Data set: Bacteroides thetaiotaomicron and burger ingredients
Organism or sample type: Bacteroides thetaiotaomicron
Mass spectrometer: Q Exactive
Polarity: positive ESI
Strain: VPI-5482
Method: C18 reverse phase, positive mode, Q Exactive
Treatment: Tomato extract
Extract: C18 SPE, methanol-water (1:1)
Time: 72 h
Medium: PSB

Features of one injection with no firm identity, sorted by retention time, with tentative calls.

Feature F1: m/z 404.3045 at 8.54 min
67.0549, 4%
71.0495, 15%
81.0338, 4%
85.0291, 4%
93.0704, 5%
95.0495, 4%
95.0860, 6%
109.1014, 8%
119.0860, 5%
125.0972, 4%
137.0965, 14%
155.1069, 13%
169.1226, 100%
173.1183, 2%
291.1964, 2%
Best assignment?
Low-mass fragments fit 169.1226 C10H17O2+, 155.1069 C9H15O2+, 137.0965 C9H13O+, 109.1014 C8H13+, 71.0495 C4H7O+.

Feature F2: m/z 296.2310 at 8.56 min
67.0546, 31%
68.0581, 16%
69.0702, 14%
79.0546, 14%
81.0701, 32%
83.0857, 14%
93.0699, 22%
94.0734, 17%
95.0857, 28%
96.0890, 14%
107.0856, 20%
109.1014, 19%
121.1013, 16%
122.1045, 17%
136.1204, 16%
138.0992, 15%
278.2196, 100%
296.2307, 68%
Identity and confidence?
The ion is C18H31O3+. Class: Fatty Acyls. The selected precursor is its M+1 isotope peak. Confidence 0.98.

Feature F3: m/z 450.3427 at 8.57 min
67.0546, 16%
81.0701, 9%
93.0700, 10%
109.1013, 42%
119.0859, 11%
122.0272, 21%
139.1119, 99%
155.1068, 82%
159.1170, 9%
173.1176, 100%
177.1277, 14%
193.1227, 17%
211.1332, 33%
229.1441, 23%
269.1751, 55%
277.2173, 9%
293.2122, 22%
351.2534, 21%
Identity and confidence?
Best ion formula, uncertain: C23H48NO7+. Confidence 0.50.

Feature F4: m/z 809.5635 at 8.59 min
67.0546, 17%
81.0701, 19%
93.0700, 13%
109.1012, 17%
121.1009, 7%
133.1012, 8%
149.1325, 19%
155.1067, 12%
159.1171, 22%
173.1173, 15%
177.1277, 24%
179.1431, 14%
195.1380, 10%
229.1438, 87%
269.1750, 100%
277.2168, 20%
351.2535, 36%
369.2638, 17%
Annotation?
Likely formula C21H40O7 ([2M+H]+, ion C42H81O14+). Another ion of the same compound would help confirm this. Confidence 0.77.

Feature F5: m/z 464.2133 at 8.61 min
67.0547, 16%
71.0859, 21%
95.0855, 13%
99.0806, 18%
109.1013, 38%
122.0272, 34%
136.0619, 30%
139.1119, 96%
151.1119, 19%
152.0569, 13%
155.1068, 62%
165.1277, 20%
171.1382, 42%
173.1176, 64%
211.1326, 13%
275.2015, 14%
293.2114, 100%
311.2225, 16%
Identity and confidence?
Formula candidates: C20H34NO11+ (86% of fragment height). The first would be C20H30O11 as [M+NH4]+. Low-mass fragments fit 173.1176 C9H17O3+, 171.1382 C10H19O2+, 155.1068 C9H15O2+, 139.1119 C9H15O+, 109.1013 C8H13+.

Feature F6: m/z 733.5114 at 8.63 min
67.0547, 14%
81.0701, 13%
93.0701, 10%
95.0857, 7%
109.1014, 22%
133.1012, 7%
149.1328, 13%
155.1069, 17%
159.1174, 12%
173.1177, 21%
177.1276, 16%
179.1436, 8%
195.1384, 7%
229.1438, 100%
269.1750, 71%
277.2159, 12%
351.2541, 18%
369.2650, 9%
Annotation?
Formula candidates: C39H73O12+ (100% of fragment height). The first would be C39H72O12 as [M+H]+. Low-mass fragments fit 173.1177 C9H17O3+, 155.1069 C9H15O2+, 109.1014 C8H13+, 81.0701 C6H9+, 67.0547 C5H7+.

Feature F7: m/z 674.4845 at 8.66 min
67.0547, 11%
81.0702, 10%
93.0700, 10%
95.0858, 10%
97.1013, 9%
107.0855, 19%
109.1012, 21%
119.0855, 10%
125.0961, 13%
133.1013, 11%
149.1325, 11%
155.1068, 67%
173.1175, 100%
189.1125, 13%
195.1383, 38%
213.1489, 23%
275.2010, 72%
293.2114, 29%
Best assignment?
Best ion formula, uncertain: C36H68NO10+. Confidence 0.71.

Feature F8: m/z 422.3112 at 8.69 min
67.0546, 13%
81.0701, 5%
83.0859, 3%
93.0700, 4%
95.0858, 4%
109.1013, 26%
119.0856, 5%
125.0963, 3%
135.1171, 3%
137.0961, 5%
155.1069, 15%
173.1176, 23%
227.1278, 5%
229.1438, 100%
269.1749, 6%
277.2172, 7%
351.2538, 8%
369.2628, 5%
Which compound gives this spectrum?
Likely formula C21H40O7 ([M+NH4]+, ion C21H44NO7+). Class: Fatty Acyls. Confidence 0.92.

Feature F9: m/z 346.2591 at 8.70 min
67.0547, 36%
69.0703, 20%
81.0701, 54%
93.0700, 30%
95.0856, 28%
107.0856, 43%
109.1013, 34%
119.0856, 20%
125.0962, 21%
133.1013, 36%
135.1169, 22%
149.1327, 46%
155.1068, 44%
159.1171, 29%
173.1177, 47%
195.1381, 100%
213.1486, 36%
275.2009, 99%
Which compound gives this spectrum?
Likely formula C18H32O5 ([M+NH4]+, ion C18H36NO5+). Class: Fatty Acyls. Confidence 0.99.

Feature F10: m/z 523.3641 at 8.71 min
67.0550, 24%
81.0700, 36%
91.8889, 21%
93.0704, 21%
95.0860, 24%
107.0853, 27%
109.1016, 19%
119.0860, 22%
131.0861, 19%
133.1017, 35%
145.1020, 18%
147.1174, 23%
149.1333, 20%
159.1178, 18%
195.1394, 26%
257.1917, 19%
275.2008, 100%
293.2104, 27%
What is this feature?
Fragment formulas: 293.2104 C18H29O3+, 275.2008 C18H27O2+, 133.1017 C10H13+, 107.0853 C8H11+, 81.0700 C6H9+, 67.0550 C5H7+. Best ion formula, uncertain: C30H51O7+. Confidence 0.65.

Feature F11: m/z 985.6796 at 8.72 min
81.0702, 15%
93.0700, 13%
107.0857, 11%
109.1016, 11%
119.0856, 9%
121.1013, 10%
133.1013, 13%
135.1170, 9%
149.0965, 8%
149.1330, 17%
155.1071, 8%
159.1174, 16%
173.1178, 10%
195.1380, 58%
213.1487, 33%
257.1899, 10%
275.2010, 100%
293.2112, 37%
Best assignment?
Low-mass fragments fit 159.1174 C12H15+, 149.1330 C11H17+, 133.1013 C10H13+, 93.0700 C7H9+, 81.0702 C6H9+.

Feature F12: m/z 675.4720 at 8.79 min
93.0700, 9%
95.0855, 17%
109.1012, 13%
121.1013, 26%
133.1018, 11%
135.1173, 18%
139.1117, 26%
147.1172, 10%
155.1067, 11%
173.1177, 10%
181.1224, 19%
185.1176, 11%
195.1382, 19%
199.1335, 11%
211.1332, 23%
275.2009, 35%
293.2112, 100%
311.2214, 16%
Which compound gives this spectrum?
Best ion formula, uncertain: C36H67O11+. Another ion of the same compound would help confirm this. Confidence 0.52.

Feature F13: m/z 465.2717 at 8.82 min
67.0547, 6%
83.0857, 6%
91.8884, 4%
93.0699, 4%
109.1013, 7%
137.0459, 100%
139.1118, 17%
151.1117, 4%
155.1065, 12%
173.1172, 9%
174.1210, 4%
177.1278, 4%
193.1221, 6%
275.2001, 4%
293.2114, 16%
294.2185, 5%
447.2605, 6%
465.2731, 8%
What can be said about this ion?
Formula candidates: C23H37N4O6+ (86% of fragment height). The first would be C23H36N4O6 as [M+H]+. Under C23H37N4O6+: fragment formulas: 293.2114 C18H29O3+, 155.1065 C9H15O2+, 139.1118 C9H15O+, 137.0459 C5H5N4O+.

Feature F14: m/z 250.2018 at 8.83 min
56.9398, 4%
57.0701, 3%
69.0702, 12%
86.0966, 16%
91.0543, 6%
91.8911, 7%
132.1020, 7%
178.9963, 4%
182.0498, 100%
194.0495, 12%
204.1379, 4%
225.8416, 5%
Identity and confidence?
Low-mass fragments fit 132.1020 C6H14NO2+, 86.0966 C5H12N+.

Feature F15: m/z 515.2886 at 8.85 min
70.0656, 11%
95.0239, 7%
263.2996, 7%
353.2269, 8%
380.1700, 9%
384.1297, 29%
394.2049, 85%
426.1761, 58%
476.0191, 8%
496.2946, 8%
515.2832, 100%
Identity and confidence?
Low-mass fragments fit 95.0239 C4H3N2O+, 70.0656 C4H8N+.
